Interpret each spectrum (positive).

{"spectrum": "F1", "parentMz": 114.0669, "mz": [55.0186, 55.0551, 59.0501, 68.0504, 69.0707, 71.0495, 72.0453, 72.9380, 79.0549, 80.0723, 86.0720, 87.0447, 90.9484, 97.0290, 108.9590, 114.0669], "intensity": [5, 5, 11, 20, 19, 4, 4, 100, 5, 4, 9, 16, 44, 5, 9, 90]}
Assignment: Best ion formula, uncertain: C4H8N3O+. Retention time: 224 s.

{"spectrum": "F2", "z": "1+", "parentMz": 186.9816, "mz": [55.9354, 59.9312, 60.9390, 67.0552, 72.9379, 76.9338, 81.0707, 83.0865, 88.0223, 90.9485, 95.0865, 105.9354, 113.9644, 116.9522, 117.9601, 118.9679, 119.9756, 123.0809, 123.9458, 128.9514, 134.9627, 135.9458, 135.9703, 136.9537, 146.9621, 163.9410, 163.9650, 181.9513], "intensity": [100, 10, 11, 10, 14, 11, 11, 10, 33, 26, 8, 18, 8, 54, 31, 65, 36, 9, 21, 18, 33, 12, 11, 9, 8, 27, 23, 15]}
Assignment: Reads as inorganic or metal-containing ion. Confidence 0.80. Retention time: 224 s.

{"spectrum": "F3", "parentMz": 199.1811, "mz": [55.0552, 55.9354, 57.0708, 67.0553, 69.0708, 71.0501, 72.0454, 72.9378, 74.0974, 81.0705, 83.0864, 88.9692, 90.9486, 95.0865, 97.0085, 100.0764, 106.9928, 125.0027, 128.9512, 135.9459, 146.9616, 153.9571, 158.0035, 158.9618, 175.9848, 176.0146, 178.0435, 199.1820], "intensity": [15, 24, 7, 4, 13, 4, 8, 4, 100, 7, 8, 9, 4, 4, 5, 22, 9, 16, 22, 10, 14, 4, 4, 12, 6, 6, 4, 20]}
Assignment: Best ion formula, uncertain: C11H23N2O+. Confidence 0.57. Retention time: 226 s.
Peak assignments: 55.0552 C4H7+; 57.0708 C4H9+; 67.0553 C5H7+; 69.0708 C5H9+; 72.0454 C3H6NO+; 74.0974 C4H12N+; 81.0705 C6H9+; 83.0864 C6H11+; 100.0764 C5H10NO+ loss of C6H13N; 199.1820 C11H23N2O+ precursor
Chance of each structure for C11H22N2O [M+H]+: 3-cyclohexyl-1,1-diethylurea, CCN(CC)C(=O)NC1CCCCC1, p=35%; other, p=65%

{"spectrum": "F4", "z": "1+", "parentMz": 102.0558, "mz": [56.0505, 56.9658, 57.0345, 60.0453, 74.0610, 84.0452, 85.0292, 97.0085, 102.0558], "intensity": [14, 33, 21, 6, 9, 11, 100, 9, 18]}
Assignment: Ion C4H8NO2+, likely [M+H]+ of C4H7NO2; structure open. Confidence 0.74. Retention time: 237 s.
Peak assignments: 56.0505 C3H6N+ loss of CH2O2; 57.0345 C3H5O+ loss of CH3NO; 60.0453 C2H6NO+ loss of C2H2O; 74.0610 C3H8NO+ loss of CO; 84.0452 C4H6NO+ loss of H2O; 85.0292 C4H5O2+ loss of NH3; 102.0558 C4H8NO2+ precursor
Chance of each structure for C4H7NO2 [M+H]+: Acetoacetamide, CC(=O)CC(N)=O, p=27%; other, p=73%

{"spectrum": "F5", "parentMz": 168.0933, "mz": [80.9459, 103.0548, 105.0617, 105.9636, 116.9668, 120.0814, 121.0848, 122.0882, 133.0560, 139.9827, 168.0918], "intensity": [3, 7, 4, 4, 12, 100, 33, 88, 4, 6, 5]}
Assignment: Neutral losses: CH2O2 to 122.0882. No formula scored well. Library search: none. Retention time: 214 s.

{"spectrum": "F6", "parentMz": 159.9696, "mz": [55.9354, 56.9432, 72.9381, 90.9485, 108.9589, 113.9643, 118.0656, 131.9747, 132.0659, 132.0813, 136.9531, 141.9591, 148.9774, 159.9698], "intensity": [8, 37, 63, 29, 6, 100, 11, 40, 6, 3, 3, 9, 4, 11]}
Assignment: Reads as inorganic or metal-containing ion. Confidence 0.80. Retention time: 214 s.

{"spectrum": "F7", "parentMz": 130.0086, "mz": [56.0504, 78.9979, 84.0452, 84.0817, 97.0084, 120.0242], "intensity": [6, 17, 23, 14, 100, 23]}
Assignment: Probably not a sample metabolite as such: aluminium adduct ion, AlC3H5NO3+. Confidence 0.52. Retention time: 228 s.

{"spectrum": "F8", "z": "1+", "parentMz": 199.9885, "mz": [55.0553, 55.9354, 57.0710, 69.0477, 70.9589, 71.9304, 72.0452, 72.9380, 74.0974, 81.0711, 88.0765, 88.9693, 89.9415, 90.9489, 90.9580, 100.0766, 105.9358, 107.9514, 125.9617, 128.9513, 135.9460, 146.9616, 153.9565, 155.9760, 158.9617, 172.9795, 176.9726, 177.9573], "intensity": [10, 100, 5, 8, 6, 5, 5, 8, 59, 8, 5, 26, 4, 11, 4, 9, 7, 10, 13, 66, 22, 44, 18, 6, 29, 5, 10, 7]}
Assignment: Reads as inorganic or metal-containing ion. Confidence 0.80. Retention time: 212 s.

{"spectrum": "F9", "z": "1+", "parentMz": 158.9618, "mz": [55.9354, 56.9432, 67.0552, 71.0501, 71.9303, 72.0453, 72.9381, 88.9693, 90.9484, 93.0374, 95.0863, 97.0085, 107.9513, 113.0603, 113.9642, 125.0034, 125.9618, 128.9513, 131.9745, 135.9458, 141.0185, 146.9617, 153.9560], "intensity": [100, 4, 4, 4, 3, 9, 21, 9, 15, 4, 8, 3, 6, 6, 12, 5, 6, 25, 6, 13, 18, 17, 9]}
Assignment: Probably not a sample metabolite as such: iron adduct ion, FeC3H5NO3+. Confidence 0.97. Retention time: 216 s.

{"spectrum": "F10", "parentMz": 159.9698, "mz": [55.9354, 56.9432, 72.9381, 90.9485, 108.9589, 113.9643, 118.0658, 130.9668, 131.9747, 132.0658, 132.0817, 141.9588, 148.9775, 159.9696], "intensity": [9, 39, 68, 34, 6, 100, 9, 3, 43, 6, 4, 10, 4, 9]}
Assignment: Reads as inorganic or metal-containing ion. Confidence 0.80. Retention time: 241 s.

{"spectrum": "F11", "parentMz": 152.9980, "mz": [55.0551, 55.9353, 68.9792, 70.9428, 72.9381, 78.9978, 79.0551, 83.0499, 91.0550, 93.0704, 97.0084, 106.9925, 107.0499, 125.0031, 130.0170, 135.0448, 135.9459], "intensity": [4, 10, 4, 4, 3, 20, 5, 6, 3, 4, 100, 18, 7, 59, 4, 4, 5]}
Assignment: Reads as metal adduct ion. Confidence 0.77. Retention time: 222 s.

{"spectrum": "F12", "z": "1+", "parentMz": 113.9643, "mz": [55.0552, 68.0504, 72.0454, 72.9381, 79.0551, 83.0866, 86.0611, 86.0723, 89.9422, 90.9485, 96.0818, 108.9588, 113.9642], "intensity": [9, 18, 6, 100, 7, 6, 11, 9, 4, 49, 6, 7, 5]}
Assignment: Probably not a sample metabolite as such: iron adduct ion, FeC2H4NO+. Confidence 0.97. Retention time: 218 s.

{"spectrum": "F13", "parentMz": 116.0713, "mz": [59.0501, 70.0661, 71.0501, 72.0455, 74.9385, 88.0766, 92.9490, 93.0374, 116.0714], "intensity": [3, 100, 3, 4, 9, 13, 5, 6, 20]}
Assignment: [M+H]+ of C5H9NO2, probably Proline, O=C(O)C1CCCN1. Confidence 0.72. Retention time: 234 s.
Peak assignments: 70.0661 C4H8N+ pyrrolinium (proline/pyrrolidine immonium); 88.0766 C4H10NO+ loss of CO; 116.0714 C5H10NO2+ precursor
Chance of each structure for C5H9NO2 [M+H]+: Proline, O=C(O)C1CCCN1, p=72%; other, p=28%

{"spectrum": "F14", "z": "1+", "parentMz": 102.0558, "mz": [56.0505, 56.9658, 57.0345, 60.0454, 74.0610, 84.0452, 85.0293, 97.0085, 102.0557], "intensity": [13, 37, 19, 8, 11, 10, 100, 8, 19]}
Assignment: Ion C4H8NO2+, likely [M+H]+ of C4H7NO2; structure open. Confidence 0.74. Retention time: 211 s.
Peak assignments: 56.0505 C3H6N+ loss of CH2O2; 57.0345 C3H5O+ loss of CH3NO; 60.0454 C2H6NO+ loss of C2H2O; 74.0610 C3H8NO+ loss of CO; 84.0452 C4H6NO+ loss of H2O; 85.0293 C4H5O2+ loss of NH3; 102.0557 C4H8NO2+ precursor
Chance of each structure for C4H7NO2 [M+H]+: Acetoacetamide, CC(=O)CC(N)=O, p=27%; other, p=73%

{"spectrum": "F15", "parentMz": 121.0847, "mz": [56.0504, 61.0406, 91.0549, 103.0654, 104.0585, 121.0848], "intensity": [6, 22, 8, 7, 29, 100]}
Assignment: Neutral losses: NH3 to 104.0585. No formula scored well. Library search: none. Retention time: 221 s.

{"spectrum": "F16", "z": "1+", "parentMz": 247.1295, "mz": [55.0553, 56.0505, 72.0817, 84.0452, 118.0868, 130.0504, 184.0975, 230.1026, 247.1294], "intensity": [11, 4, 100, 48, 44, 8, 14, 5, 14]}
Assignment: [M+H]+ of C10H18N2O5, probably gamma-glutamylvaline, CC(C)C(NC(=O)CCC(N)C(=O)O)C(=O)O. Confidence 0.71. Retention time: 223 s.
Peak assignments: 55.0553 C4H7+; 72.0817 C4H10N+ valine immonium; 84.0452 C4H6NO+; 118.0868 C5H12NO2+; 130.0504 C5H8NO3+; 184.0975 C9H14NO3+ loss of CH5NO2; 247.1294 C10H19N2O5+ precursor
Chance of each structure for C10H18N2O5 [M+H]+: gamma-glutamylvaline, CC(C)C(NC(=O)CCC(N)C(=O)O)C(=O)O, p=71%; 2-amino-5-[[(1S)-1-carboxybutyl]amino]-5-oxopentanoic acid, CCCC(NC(=O)CCC(N)C(=O)O)C(=O)O, p=4%; other, p=25%

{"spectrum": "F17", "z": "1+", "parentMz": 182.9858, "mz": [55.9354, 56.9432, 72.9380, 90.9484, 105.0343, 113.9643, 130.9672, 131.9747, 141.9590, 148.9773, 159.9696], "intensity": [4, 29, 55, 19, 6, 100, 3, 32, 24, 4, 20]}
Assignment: Reads as inorganic or metal-containing ion. Confidence 0.80. Retention time: 239 s.

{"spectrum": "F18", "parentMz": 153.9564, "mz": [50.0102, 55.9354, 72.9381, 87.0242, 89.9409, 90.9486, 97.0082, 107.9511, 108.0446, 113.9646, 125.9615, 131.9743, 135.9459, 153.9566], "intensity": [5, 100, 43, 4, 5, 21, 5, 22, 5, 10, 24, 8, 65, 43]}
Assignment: Reads as inorganic or metal-containing ion. Confidence 0.80. Retention time: 240 s.

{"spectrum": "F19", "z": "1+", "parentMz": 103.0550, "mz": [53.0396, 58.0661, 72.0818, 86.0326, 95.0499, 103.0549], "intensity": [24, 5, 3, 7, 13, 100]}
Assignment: The ion is C8H7+. A better scan would help confirm this. Retention time: 217 s.

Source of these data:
Organism: Mus musculus domesticus
Mass spectrometer: Q Exactive
Sample metadata: material: serum
Project: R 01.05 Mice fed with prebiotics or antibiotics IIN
Keywords: Mice serum, antibiotics, prebiotics
